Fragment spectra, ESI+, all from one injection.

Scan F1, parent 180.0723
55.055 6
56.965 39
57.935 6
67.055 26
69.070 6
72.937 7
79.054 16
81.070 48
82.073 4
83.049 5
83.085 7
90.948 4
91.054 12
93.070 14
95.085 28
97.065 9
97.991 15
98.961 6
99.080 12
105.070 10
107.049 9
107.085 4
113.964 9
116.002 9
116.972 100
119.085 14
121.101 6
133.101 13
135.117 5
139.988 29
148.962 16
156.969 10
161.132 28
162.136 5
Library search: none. Formula: undetermined. Small ions: 119.085 C9H11+, 105.070 C8H9+. Observed at 318 s.

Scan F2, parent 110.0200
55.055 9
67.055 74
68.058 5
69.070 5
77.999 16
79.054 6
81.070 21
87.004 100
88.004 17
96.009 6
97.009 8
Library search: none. Formula: undetermined. Observed at 362 s.

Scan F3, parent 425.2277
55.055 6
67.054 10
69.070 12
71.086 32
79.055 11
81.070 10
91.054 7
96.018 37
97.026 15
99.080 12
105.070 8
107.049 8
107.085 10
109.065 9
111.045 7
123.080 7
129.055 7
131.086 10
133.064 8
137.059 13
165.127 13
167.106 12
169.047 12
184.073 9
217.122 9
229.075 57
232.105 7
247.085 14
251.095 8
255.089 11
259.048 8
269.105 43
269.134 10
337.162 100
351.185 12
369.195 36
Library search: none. Formula: undetermined. Small ions: 165.127 C11H17O+, 131.086 C10H11+, 129.055 C6H9O3+, 109.065 C7H9O+, 107.085 C8H11+, 107.049 C7H7O+, 105.070 C8H9+, 99.080 C6H11O+, 91.054 C7H7+, 81.070 C6H9+, 79.055 C6H7+, 71.086 C5H11+, 69.070 C5H9+, 67.054 C5H7+, 55.055 C4H7+. Observed at 313 s.

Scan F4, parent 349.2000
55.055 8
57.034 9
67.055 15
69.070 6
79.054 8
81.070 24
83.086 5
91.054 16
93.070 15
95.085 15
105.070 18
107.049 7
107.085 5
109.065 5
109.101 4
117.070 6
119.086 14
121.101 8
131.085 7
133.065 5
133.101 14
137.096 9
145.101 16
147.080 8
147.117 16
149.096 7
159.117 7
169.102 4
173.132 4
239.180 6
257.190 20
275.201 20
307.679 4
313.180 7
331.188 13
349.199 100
Likely formula C18H30O5 ([M+Na]+, ion C18H30NaO5+). Observed at 239 s.
Fragment ions: 55.055 C4H7+; 57.034 C3H5O+; 67.055 C5H7+; 69.070 C5H9+; 79.054 C6H7+; 81.070 C6H9+; 83.086 C6H11+; 91.054 C7H7+; 93.070 C7H9+; 95.085 C7H11+; 105.070 C8H9+; 107.049 C7H7O+; 107.085 C8H11+; 109.065 C7H9O+; 109.101 C8H13+; 117.070 C9H9+; 119.086 C9H11+; 121.101 C9H13+; 131.085 C10H11+; 133.065 C9H9O+; 133.101 C10H13+; 137.096 C9H13O+; 145.101 C11H13+; 147.080 C10H11O+; 147.117 C11H15+; 149.096 C10H13O+; 159.117 C12H15+; 169.102 C13H13+; 173.132 C13H17+; 257.190 C18H25O+ (H5NaO4 lost); 275.201 C18H27O2+ (H3NaO3 lost); 331.188 C18H28NaO4+ (H2O lost); 349.199 C18H30NaO5+ precursor

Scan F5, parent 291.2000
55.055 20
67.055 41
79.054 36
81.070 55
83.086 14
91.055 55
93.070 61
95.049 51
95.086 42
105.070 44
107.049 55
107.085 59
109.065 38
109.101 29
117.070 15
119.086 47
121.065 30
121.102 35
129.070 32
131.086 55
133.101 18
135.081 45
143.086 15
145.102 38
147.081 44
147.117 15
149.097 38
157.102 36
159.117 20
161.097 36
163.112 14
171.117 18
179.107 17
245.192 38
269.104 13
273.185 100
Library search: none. Formula: undetermined. Small ions: 91.055 C7H7+, 81.070 C6H9+, 79.054 C6H7+, 67.055 C5H7+, 55.055 C4H7+. Possible markers: 91.055 (benzyl or tropylium). Observed at 276 s.

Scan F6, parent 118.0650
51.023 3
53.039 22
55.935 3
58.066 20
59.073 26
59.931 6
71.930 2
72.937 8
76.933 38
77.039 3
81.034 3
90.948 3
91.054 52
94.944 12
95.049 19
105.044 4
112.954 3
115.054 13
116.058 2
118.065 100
Ion formula C8H8N+; adduct and structure open. Observed at 306 s.

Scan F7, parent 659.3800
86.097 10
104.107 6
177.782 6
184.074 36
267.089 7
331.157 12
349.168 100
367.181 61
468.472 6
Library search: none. Formula: undetermined. Small ions: 104.107 C5H14NO+, 86.097 C5H12N+. Observed at 364 s.

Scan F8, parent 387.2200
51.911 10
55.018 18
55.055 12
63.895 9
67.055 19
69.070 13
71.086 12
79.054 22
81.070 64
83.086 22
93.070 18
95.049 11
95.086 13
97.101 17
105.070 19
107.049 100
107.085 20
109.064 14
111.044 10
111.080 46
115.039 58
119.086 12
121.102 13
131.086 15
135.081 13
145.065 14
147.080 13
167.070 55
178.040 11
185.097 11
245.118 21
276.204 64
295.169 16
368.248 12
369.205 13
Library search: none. Formula: undetermined. Small ions: 135.081 C9H11O+, 131.086 C10H11+, 121.102 C9H13+, 119.086 C9H11+, 115.039 C5H7O3+, 111.080 C7H11O+, 111.044 C6H7O2+, 107.085 C8H11+, 107.049 C7H7O+, 105.070 C8H9+, 97.101 C7H13+, 95.086 C7H11+, 95.049 C6H7O+, 93.070 C7H9+, 83.086 C6H11+, 81.070 C6H9+, 79.054 C6H7+, 71.086 C5H11+, 69.070 C5H9+, 67.055 C5H7+, 55.055 C4H7+, 55.018 C3H3O+. Observed at 322 s.

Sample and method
Organism: Mus musculus
Mass spectrometer: Q Exactive
Material: kidney
Sex: female
Method: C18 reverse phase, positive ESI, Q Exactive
Extract: methanol-water (1:1)
Data set: ABX 3D Mouse Plates 17-21
